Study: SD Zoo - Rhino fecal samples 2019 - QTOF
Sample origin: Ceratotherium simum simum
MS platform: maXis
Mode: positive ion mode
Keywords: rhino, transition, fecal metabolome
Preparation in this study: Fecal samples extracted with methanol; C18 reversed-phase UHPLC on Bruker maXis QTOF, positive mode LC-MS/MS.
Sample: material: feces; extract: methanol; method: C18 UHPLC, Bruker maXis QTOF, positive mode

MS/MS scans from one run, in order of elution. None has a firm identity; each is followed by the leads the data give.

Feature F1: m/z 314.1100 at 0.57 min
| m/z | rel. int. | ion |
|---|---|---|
| 97.0753 | 4 |  |
| 100.0214 | 4 |  |
| 120.0808 | 8 | C8H10N+ |
| 123.0428 | 5 |  |
| 126.0899 | 4 |  |
| 133.0341 | 5 |  |
| 154.0723 | 13 |  |
| 165.0392 | 13 | C5H9O6+ |
| 166.0558 | 6 |  |
| 167.0483 | 6 |  |
| 168.0503 | 10 | C4H10NO6+ |
| 178.0904 | 4 |  |
| 182.0673 | 100 | C6H8N5O2+ |
| 183.0664 | 8 |  |
| 192.0356 | 4 |  |
| 217.1195 | 4 |  |
| 224.0772 | 4 |  |
| 238.1469 | 4 |  |
What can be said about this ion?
Likely formula C11H15N5O6 ([M+H]+, ion C11H16N5O6+). Estimated probability 0.88.
Possible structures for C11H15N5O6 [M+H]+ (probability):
  0.29 COc1nc2c(=O)[nH]c(N)nc2n1C1OC(CO)C(O)C1O
  0.16 Cn1c(=O)n(C2OC(CO)C(O)C2O)c2nc(N)[nH]c(=O)c21
  0.13 Cn1c(N)nc2c([nH]c(=O)n2C2OC(CO)C(O)C2O)c1=O
  0.06 COc1nn(C2OC(CO)C(O)C2O)c2nc(N)[nH]c(=O)c12
  0.04 Cn1c(N)c2[nH]c(=O)n(C3OC(CO)C(O)C3O)c2nc1=O
  0.32 other

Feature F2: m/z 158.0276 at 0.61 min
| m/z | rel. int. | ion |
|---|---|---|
| 70.0659 | 3 |  |
| 80.0491 | 5 | C5H6N+ (CH2O2S lost) |
| 85.0132 | 3 |  |
| 86.0599 | 4 |  |
| 98.0617 | 4 |  |
| 100.0730 | 5 |  |
| 112.0221 | 52 | C5H6NS+ (CH2O2 lost) |
| 113.0293 | 100 |  |
| 114.0342 | 7 |  |
| 115.0270 | 7 |  |
| 130.0682 | 3 |  |
| 140.0179 | 5 | C6H6NOS+ (H2O lost) |
| 158.0284 | 44 | C6H8NO2S+ precursor |
Identity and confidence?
[M+H]+ of C6H7NO2S, probably Cc1ncsc1CC(=O)O. Estimated probability 0.74.
Possible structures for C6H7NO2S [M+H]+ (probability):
  0.74 Cc1ncsc1CC(=O)O
  0.26 other

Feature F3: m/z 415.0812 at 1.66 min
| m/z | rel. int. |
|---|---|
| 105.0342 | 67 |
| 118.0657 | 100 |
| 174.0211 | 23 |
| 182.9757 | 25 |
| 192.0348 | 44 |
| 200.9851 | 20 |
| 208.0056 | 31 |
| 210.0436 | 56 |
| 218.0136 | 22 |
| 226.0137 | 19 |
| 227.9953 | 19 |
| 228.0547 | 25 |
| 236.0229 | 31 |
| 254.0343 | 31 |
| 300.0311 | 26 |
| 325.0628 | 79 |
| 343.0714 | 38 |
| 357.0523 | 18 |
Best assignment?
By mass alone: 118.0657 C8H8N+. Candidate ion formulas, none certain: C16H19N2O9S+ 0.19. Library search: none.

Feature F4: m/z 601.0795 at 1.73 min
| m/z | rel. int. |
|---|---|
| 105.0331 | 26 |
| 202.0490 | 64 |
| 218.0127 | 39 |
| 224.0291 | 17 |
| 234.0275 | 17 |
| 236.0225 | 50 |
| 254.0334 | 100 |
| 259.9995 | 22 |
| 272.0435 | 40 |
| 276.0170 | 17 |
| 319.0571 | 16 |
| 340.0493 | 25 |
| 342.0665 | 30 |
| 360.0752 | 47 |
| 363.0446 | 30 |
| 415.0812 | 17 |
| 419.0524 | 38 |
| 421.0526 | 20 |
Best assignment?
Candidate ion formulas, none certain: C23H25N2O13S2+ 0.11. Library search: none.

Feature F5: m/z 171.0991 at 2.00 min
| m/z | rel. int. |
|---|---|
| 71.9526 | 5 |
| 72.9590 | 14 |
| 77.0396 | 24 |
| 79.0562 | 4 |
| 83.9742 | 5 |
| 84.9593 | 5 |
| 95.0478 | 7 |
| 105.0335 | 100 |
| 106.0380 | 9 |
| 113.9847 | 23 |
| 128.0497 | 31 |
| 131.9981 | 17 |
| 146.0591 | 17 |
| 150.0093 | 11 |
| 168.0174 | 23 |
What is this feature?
No formula scored well. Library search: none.

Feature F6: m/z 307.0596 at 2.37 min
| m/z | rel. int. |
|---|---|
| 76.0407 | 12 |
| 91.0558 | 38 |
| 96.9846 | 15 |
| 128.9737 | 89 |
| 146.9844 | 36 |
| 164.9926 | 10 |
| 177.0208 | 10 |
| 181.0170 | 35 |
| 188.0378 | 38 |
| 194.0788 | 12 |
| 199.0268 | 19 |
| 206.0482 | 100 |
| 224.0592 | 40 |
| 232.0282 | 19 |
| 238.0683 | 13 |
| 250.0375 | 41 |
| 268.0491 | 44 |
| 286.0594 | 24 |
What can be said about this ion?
Losses from the precursor: C2H5NO2 to 232.0282. By mass alone: 76.0407 C2H6NO2+. No formula scored well. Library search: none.

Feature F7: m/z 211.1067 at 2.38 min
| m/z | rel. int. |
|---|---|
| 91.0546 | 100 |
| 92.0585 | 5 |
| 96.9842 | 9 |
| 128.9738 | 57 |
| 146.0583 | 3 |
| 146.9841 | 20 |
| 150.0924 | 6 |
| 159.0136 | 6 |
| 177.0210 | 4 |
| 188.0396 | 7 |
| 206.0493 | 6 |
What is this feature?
By mass alone: 91.0546 C7H7+. Possible markers: 91.0546 (benzyl or tropylium). No formula scored well. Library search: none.

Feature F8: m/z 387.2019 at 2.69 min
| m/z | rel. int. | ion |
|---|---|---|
| 93.0706 | 8 | C7H9+ |
| 95.0856 | 7 | C7H11+ |
| 99.0834 | 6 |  |
| 105.0700 | 11 | C8H9+ |
| 107.0850 | 12 | C8H11+ |
| 119.0862 | 48 | C9H11+ |
| 120.0896 | 5 |  |
| 131.0847 | 5 |  |
| 133.1015 | 84 | C10H13+ |
| 134.1055 | 8 |  |
| 135.0824 | 5 |  |
| 135.1164 | 40 | C10H15+ |
| 137.0941 | 5 |  |
| 141.0204 | 5 |  |
| 149.0977 | 6 | C10H13O+ |
| 175.1483 | 100 | C13H19+ |
| 176.1517 | 15 |  |
| 213.1107 | 5 |  |
Annotation?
Likely formula C19H30O8 ([M+H]+, ion C19H31O8+). Estimated probability 0.80.

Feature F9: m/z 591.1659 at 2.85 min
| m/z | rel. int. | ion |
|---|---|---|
| 181.0115 | 17 | C6H6NaO5+ |
| 199.0207 | 100 | C6H8NaO6+ |
| 200.0235 | 10 |  |
| 217.0308 | 3 |  |
| 307.0784 | 70 |  |
| 308.0815 | 13 |  |
| 309.0878 | 4 |  |
| 309.1298 | 4 |  |
| 311.1451 | 4 |  |
Best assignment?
Best ion formula, uncertain: C26H32NaO14+. Class: Organooxygen compounds. Estimated probability 0.90.

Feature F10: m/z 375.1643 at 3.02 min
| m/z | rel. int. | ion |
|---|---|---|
| 86.0970 | 6 |  |
| 93.0703 | 6 | C7H9+ |
| 105.0716 | 7 |  |
| 119.0839 | 7 |  |
| 121.1014 | 100 | C9H13+ |
| 122.1041 | 14 |  |
| 133.1079 | 7 |  |
| 135.1138 | 14 |  |
| 137.0616 | 6 |  |
| 160.0970 | 15 |  |
| 163.1125 | 12 | C11H15O+ |
| 179.1074 | 10 | C11H15O2+ |
| 181.1224 | 73 | C11H17O2+ |
| 182.1243 | 14 |  |
| 197.1154 | 13 |  |
| 215.1426 | 10 | C15H19O+ |
| 356.2083 | 7 |  |
| 356.2436 | 8 |  |
What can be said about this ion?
Likely formula C17H26O9 ([M+H]+, ion C17H27O9+). Class: Fatty Acyls. Estimated probability 0.79.
Possible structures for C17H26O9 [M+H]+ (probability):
  0.39 COC(=O)C1C(C=C(C)COC2OC(C(=O)O)C(O)C(O)C2O)C1(C)C
  0.61 other

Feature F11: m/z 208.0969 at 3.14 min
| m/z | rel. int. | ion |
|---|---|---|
| 79.0556 | 8 | C6H7+ |
| 91.0552 | 28 | C7H7+ |
| 103.0539 | 12 | C8H7+ |
| 105.0701 | 100 | C8H9+ |
| 107.0854 | 4 | C8H11+ |
| 115.0554 | 10 | C9H7+ (C2H7NO3 lost) |
| 117.0594 | 8 |  |
| 118.0646 | 26 | C8H8N+ (C3H6O3 lost) |
| 120.0820 | 6 | C8H10N+ (C3H4O3 lost) |
| 121.0276 | 5 | C7H5O2+ (C4H9NO lost) |
| 130.0649 | 47 | C9H8N+ (C2H6O3 lost) |
| 142.0642 | 6 |  |
| 143.0734 | 6 |  |
| 144.0825 | 8 |  |
| 146.0597 | 10 | C9H8NO+ (C2H6O2 lost) |
| 147.0826 | 4 |  |
| 160.0755 | 6 | C10H10NO+ (CH4O2 lost) |
| 170.0611 | 6 |  |
What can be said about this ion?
Likely formula C11H13NO3 ([M+H]+, ion C11H14NO3+). Estimated probability 0.81.

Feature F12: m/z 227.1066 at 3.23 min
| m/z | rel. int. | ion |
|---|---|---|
| 79.0547 | 8 | C6H7+ |
| 82.0674 | 6 |  |
| 91.0529 | 8 |  |
| 95.0879 | 6 |  |
| 105.0698 | 24 | C8H9+ |
| 107.0486 | 100 | C7H7O+ |
| 107.0847 | 10 | C8H11+ |
| 108.0539 | 7 |  |
| 115.0550 | 9 | C9H7+ |
| 119.0852 | 9 | C9H11+ |
| 121.1039 | 7 |  |
| 123.0826 | 8 |  |
| 131.0466 | 6 |  |
| 133.0649 | 74 | C9H9O+ (C6H6O lost) |
| 133.0975 | 6 |  |
| 134.0700 | 6 |  |
| 141.0294 | 6 |  |
| 148.0621 | 5 |  |
Identity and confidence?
Likely formula C15H14O2 ([M+H]+, ion C15H15O2+). Estimated probability 0.79.

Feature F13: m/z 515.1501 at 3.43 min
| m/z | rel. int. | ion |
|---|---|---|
| 121.0646 | 5 | C8H9O+ |
| 133.0633 | 5 | C7H10NaO+ |
| 138.0874 | 5 |  |
| 156.0753 | 11 |  |
| 199.0198 | 4 |  |
| 215.1474 | 5 |  |
| 235.1169 | 4 |  |
| 268.1636 | 5 |  |
| 277.0938 | 12 | C11H17O8+ |
| 283.1178 | 4 |  |
| 295.1448 | 6 |  |
| 312.1231 | 4 |  |
| 319.1338 | 7 | C21H19O3+ |
| 339.1200 | 100 | C18H20NaO5+ |
| 340.1270 | 25 | C18H21NaO5+• |
| 341.1305 | 7 |  |
| 431.2582 | 4 |  |
| 513.2468 | 5 |  |
Annotation?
Likely formula C24H28O11 ([M+Na]+, ion C24H28NaO11+). Another ion of the same compound would help confirm this. Estimated probability 0.90.

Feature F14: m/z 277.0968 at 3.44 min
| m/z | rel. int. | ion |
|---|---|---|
| 120.0447 | 4 |  |
| 130.0652 | 8 | C9H8N+ |
| 158.0598 | 3 |  |
| 161.0478 | 4 |  |
| 206.0961 | 8 | C15H12N+ (C2HNO2 lost) |
| 216.0807 | 12 | C16H10N+ (CH3NO2 lost) |
| 217.0882 | 13 | C16H11N+• |
| 218.0884 | 3 |  |
| 231.0914 | 44 | C16H11N2+ (CH2O2 lost) |
| 232.0986 | 100 | C16H12N2+• |
| 233.1057 | 62 |  |
| 234.1083 | 7 |  |
| 249.1021 | 14 | C16H13N2O+ (CO lost) |
| 259.0862 | 13 | C17H11N2O+ (H2O lost) |
| 260.0939 | 24 | C17H12N2O+• |
| 261.0969 | 5 |  |
| 277.0964 | 47 | C17H13N2O2+ precursor |
What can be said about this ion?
Likely formula C17H12N2O2 ([M+H]+, ion C17H13N2O2+). Estimated probability 0.84.

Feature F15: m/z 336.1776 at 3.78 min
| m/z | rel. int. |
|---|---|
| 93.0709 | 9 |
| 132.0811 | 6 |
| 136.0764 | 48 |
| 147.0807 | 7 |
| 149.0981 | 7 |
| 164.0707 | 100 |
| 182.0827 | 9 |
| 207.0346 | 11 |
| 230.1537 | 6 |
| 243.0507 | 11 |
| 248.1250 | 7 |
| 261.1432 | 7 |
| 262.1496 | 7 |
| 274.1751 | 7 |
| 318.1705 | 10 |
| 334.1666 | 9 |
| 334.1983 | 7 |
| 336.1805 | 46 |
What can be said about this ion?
By mass alone: 132.0811 C9H10N+, 93.0709 C7H9+. No formula scored well. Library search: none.

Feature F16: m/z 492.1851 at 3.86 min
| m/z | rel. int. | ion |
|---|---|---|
| 107.0500 | 40 | C7H7O+ |
| 131.0518 | 7 |  |
| 133.0645 | 100 | C9H9O+ |
| 145.0656 | 12 | C10H9O+ |
| 149.0590 | 28 | C9H9O2+ |
| 150.0668 | 7 |  |
| 162.1138 | 13 | C7H16NO3+ |
| 235.1122 | 13 | C17H15O+ |
| 253.1229 | 8 | C17H17O2+ |
| 263.1072 | 50 | C18H15O2+ |
| 267.1260 | 8 |  |
| 281.1180 | 93 | C18H17O3+ |
| 282.1221 | 17 |  |
| 299.1259 | 33 |  |
| 300.1273 | 16 |  |
| 318.1008 | 7 |  |
| 321.1101 | 59 |  |
| 327.1024 | 12 | C22H15O3+ |
What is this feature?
[M+NH4]+ of C24H26O10; a weak lead is Enterolactone 3''-glucuronide, O=C1OCC(Cc2cccc(OC3OC(C(=O)O)C(O)C(O)C3O)c2)C1Cc1cccc(O)c1 or something close to it. Class: Lignan glycosides. Estimated probability 0.51.
Possible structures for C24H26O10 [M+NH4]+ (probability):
  0.25 Enterolactone 3''-glucuronide, O=C1OCC(Cc2cccc(OC3OC(C(=O)O)C(O)C(O)C3O)c2)C1Cc1cccc(O)c1
  0.24 Enterolactone 3'-glucuronide, O=C1OCC(Cc2cccc(O)c2)C1Cc1cccc(OC2OC(C(=O)O)C(O)C(O)C2O)c1
  0.51 other

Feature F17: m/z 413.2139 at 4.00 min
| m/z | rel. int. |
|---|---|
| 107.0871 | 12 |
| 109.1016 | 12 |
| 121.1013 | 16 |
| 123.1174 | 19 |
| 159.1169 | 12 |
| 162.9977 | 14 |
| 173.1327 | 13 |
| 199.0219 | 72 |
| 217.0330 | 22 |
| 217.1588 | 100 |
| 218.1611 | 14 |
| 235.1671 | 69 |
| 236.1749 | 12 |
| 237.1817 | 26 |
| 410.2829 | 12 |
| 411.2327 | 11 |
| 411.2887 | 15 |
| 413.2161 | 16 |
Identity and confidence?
Losses from the precursor: C6H8O6 to 237.1817. By mass alone: 173.1327 C13H17+, 159.1169 C12H15+, 123.1174 C9H15+, 121.1013 C9H13+, 109.1016 C8H13+. No formula scored well. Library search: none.

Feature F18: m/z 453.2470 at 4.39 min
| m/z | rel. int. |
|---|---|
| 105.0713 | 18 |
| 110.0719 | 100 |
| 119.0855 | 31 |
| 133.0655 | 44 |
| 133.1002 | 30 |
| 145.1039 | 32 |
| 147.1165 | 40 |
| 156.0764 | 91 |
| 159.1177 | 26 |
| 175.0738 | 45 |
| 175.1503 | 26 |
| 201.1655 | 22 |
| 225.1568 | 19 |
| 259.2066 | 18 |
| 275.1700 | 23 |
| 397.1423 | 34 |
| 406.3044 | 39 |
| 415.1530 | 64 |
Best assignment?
By mass alone: 159.1177 C12H15+, 119.0855 C9H11+, 105.0713 C8H9+. No formula scored well. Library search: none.

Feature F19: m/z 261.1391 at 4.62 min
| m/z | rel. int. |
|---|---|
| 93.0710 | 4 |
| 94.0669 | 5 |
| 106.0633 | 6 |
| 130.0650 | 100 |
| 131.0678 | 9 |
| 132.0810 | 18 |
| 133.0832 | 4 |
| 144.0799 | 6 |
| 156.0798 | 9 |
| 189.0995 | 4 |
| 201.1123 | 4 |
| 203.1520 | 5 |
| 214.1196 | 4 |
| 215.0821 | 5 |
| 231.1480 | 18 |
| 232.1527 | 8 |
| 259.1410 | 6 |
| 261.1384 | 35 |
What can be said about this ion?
By mass alone: 130.0650 C9H8N+. Possible markers: 130.0650 (indole methylene). Candidate ion formulas, none certain: C18H17N2+ 0.33. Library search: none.
